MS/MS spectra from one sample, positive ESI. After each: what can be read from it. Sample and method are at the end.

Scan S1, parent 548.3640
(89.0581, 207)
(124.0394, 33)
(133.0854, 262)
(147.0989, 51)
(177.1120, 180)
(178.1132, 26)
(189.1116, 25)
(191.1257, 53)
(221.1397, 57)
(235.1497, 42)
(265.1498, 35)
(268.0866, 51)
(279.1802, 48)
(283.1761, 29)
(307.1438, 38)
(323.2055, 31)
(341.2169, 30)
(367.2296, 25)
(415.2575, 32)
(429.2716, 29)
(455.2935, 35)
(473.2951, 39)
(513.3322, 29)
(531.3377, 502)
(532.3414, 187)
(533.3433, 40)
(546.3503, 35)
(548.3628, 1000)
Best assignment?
Ion formula probably C24H54NO12+. Another ion of the same compound would help confirm this. Observed at 3.0 min.
Peaks: m/z 548.3628 precursor; m/z 531.3377 C24H51O12+ (loss of NH3); m/z 473.2951 C21H45O11+ (loss of C3H9NO); m/z 341.2169 C15H33O8+; m/z 279.1802 C13H27O6+; m/z 221.1397 C13H19NO2+•; m/z 189.1116 C9H17O4+; m/z 133.0854 C6H13O3+

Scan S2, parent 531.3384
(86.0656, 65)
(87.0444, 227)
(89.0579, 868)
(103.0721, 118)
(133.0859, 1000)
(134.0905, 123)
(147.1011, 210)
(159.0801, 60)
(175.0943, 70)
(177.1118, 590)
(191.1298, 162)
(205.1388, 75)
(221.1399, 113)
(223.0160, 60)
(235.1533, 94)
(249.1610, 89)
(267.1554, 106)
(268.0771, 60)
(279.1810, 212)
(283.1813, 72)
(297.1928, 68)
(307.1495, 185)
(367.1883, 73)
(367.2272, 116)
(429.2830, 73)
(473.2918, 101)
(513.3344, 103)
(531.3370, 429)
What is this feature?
Ion formula probably C24H51O12+. Observed at 3.0 min.

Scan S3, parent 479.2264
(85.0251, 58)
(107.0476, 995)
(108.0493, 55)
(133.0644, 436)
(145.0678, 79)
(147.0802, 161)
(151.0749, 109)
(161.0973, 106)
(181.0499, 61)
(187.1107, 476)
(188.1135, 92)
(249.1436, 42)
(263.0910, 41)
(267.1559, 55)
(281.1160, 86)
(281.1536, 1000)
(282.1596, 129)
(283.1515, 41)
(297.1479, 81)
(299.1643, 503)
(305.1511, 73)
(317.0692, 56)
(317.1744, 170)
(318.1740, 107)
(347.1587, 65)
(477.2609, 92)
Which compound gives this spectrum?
Tentatively OCC1OC(OC(CCc2ccc(O)cc2)CC(O)CCc2ccc(O)cc2)C(O)C(O)C1O or a related isomer (C25H34O9, [M+H]+). Likely class: Diarylheptanoids. Observed at 3.0 min.
Structure candidates for C25H34O9 [M+H]+, most likely first: OCC1OC(OC(CCc2ccc(O)cc2)CC(O)CCc2ccc(O)cc2)C(O)C(O)C1O (32%); OCC1OC(OC(CCc2ccc(O)cc2)C(O)CCCc2ccc(O)cc2)C(O)C(O)C1O (4%); something else (64%)
Peaks: m/z 317.1744 C19H25O4+; m/z 299.1643 C19H23O3+; m/z 297.1479 C19H21O3+; m/z 281.1536 C19H21O2+; m/z 263.0910 C14H15O5+; m/z 187.1107 C13H15O+; m/z 181.0499 C9H9O4+; m/z 151.0749 C9H11O2+; m/z 147.0802 C10H11O+; m/z 133.0644 C9H9O+

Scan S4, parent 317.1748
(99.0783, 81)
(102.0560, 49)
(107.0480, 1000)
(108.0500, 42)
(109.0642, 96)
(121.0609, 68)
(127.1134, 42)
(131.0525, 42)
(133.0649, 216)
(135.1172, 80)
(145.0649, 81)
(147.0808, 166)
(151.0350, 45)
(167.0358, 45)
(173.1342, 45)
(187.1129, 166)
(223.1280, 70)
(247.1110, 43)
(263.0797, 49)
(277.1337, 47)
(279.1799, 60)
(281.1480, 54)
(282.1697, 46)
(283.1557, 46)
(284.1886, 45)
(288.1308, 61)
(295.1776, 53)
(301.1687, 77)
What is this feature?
C19H25O4+; most likely C19H24O4 as [M+H]+. No structure assigned. Observed at 3.0 min.

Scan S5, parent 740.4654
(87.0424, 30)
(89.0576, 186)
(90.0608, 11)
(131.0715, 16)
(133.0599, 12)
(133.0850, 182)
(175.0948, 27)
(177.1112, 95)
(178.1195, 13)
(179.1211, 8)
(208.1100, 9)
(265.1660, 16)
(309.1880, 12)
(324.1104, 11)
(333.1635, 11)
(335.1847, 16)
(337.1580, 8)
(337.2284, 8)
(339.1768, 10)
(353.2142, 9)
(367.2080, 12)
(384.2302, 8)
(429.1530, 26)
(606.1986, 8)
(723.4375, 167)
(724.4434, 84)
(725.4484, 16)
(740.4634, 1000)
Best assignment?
Ion formula probably C32H70NO17+. This scan alone may not settle the call. Observed at 3.0 min.
Peaks: m/z 740.4634 precursor; m/z 723.4375 C32H67O17+ (loss of NH3); m/z 384.2302 C27H30NO+; m/z 337.1580 C25H21O+; m/z 335.1847 C19H27O5+; m/z 333.1635 C26H21+; m/z 133.0850 C6H13O3+

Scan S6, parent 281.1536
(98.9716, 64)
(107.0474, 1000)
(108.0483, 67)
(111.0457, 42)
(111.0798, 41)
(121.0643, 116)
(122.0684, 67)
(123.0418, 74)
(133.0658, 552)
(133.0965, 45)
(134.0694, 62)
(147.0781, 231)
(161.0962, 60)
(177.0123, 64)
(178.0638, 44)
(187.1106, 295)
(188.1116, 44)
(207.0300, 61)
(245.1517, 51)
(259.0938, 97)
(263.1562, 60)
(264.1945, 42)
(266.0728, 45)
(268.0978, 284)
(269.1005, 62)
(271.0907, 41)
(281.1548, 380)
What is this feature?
The ion is C19H21O2+. This scan alone may not settle the call. Much of the strong signal is not assigned to this ion. Observed at 3.0 min.

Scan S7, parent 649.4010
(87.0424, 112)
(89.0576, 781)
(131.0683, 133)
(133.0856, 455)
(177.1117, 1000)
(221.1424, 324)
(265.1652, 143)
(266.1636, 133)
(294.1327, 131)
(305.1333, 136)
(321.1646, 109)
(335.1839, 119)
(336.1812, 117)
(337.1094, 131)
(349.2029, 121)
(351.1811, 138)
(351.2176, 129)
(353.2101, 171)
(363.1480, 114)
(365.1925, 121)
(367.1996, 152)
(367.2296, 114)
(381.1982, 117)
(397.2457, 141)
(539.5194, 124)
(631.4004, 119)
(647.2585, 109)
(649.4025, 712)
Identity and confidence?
Ion formula probably C29H61O15+. Another ion of the same compound would help confirm this. Observed at 3.0 min.

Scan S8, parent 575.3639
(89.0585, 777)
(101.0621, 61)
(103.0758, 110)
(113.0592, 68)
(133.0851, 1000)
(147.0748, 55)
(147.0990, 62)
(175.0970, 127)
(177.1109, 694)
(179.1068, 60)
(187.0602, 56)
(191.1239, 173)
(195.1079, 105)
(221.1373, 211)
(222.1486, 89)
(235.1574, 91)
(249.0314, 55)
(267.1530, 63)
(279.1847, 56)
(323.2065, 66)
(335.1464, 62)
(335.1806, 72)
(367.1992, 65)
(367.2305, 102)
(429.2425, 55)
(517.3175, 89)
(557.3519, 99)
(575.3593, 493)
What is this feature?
Ion formula probably C26H55O13+. This scan alone may not settle the call. Observed at 3.0 min.

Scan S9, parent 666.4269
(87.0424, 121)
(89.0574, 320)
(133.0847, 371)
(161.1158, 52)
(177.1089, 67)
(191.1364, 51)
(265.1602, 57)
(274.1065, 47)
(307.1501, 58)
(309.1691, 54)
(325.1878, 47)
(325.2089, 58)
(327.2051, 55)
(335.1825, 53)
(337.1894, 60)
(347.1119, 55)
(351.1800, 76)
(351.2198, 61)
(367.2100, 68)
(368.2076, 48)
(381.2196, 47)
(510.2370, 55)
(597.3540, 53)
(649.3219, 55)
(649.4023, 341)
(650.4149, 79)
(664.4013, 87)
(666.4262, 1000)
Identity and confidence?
Ion formula probably C29H64NO15+. This scan alone may not settle the call. Observed at 3.0 min.

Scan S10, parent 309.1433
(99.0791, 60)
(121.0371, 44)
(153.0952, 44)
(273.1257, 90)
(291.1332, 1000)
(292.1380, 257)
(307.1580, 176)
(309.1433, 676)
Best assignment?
Mass differences fit H2O to 291.1332. Observed at 3.0 min.

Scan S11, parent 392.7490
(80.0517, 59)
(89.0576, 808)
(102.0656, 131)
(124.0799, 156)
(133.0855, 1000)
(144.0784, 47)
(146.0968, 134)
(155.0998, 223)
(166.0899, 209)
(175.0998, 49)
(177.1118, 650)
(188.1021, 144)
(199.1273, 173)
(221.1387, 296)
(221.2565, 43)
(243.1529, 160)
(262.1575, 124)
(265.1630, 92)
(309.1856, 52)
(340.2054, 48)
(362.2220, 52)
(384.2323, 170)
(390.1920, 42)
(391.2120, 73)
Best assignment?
Small ions: 146.0968 C10H12N+, 133.0855 C6H13O3+, 102.0656 C3H8N3O+. Observed at 3.0 min.

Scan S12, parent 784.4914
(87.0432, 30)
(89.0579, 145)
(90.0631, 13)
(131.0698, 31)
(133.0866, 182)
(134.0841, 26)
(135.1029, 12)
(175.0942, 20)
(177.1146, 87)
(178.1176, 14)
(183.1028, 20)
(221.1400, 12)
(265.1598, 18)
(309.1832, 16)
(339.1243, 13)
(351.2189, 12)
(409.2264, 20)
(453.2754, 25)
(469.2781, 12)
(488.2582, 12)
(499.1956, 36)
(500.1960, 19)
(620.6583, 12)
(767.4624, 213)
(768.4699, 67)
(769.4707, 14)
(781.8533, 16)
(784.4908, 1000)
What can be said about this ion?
Ion formula probably C34H74NO18+. This scan alone may not settle the call. Observed at 3.1 min.
Peaks: m/z 784.4908 precursor; m/z 767.4624 C34H71O18+ (loss of NH3); m/z 133.0866 C6H13O3+; m/z 131.0698 C6H11O3+; m/z 87.0432 C4H7O2+

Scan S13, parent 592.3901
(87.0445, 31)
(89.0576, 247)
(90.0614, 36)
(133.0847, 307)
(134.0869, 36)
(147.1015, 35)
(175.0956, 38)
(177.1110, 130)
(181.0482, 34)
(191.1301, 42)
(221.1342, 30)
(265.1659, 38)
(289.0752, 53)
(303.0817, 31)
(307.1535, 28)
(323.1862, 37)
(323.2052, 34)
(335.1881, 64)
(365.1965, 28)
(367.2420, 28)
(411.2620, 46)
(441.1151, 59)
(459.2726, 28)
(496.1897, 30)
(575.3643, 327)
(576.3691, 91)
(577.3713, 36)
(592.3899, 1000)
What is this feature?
C26H58NO13+; most likely C26H54O13 as [M+NH4]+. No structure assigned. Observed at 3.1 min.

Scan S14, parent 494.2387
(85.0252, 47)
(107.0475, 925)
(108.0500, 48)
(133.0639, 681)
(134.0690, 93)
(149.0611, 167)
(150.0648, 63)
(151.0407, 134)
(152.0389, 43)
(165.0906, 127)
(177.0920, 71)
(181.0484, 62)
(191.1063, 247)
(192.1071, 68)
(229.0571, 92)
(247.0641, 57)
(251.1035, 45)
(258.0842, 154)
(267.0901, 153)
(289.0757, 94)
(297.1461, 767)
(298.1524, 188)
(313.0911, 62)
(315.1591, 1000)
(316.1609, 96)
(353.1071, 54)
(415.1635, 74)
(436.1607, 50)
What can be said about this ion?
The ion is C25H36NO9+. This scan alone may not settle the call. Observed at 3.1 min.

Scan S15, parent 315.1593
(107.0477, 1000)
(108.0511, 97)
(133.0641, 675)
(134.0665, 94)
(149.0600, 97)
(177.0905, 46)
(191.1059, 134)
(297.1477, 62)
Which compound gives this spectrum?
[M+H]+ of C19H22O4; best candidate, uncertain: Platyphyllonol, O=C(CCc1ccc(O)cc1)CC(O)CCc1ccc(O)cc1. Observed at 3.1 min.

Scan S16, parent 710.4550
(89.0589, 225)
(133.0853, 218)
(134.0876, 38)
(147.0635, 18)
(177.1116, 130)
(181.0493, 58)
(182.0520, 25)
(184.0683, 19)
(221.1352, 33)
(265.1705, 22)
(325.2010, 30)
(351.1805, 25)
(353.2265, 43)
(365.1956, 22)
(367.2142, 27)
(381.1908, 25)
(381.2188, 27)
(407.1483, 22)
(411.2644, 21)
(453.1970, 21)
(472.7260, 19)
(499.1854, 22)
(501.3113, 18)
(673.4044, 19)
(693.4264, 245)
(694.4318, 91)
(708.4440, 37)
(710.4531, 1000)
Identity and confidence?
[M+NH4]+ of C31H64O16; best candidate, uncertain: COCCOCCOCCOCCOCCOCCOCCOCCOCCOCCOCCOCCOCCOCCOCCO. This scan alone may not settle the call. Observed at 3.1 min.
Structure candidates for C31H64O16 [M+NH4]+, most likely first: COCCOCCOCCOCCOCCOCCOCCOCCOCCOCCOCCOCCOCCOCCOCCO (62%); something else (38%)
Peaks: m/z 710.4531 precursor; m/z 693.4264 C31H65O16+ (loss of NH3); m/z 381.1908 C20H29O7+; m/z 367.2142 C23H29NO3+•; m/z 365.1956 C20H29O6+; m/z 353.2265 C27H29+; m/z 351.1805 C19H27O6+; m/z 325.2010 C18H29O5+; m/z 181.0493 C9H9O4+; m/z 133.0853 C6H13O3+; m/z 89.0589 C4H9O2+

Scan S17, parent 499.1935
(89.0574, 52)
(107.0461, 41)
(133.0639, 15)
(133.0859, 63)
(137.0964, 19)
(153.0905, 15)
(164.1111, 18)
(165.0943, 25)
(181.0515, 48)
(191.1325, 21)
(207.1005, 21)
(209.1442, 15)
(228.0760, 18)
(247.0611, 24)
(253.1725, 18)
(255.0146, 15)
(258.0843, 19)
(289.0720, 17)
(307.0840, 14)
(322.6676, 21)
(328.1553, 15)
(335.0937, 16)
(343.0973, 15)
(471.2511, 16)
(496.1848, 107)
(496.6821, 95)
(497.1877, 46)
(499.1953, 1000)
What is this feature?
Ion formula probably C25H32NaO9+. This scan alone may not settle the call. Observed at 3.1 min.

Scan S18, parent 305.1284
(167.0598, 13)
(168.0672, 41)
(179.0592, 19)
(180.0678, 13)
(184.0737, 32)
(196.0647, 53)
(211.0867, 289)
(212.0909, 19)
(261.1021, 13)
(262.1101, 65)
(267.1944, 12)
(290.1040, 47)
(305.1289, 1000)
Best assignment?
[M+H]+ of C19H16N2O2; best candidate, uncertain: Ceceline, COc1ccc2[nH]c3c(Cc4ccc(O)cc4)nccc3c2c1. Observed at 3.1 min.
Structure candidates for C19H16N2O2 [M+H]+, most likely first: Ceceline, COc1ccc2[nH]c3c(Cc4ccc(O)cc4)nccc3c2c1 (64%); something else (36%)
Peaks: m/z 305.1289 precursor; m/z 290.1040 C18H14N2O2+•; m/z 262.1101 C17H14N2O+•; m/z 261.1021 C17H13N2O+ (loss of C2H4O); m/z 211.0867 C13H11N2O+ (loss of C6H6O); m/z 179.0592 C12H7N2+; m/z 168.0672 C11H8N2+•; m/z 167.0598 C11H7N2+

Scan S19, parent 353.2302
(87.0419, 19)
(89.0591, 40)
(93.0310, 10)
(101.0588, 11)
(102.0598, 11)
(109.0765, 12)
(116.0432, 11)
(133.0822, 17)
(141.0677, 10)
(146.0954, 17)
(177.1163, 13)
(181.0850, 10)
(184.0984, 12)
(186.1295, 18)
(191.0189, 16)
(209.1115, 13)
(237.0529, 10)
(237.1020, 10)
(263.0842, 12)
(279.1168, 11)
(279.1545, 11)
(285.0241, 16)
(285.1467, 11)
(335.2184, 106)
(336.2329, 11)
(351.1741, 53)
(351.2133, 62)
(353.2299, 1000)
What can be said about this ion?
Mass differences fit H2O to 335.2184. Small ions: 89.0591 C4H9O2+. Observed at 3.1 min.
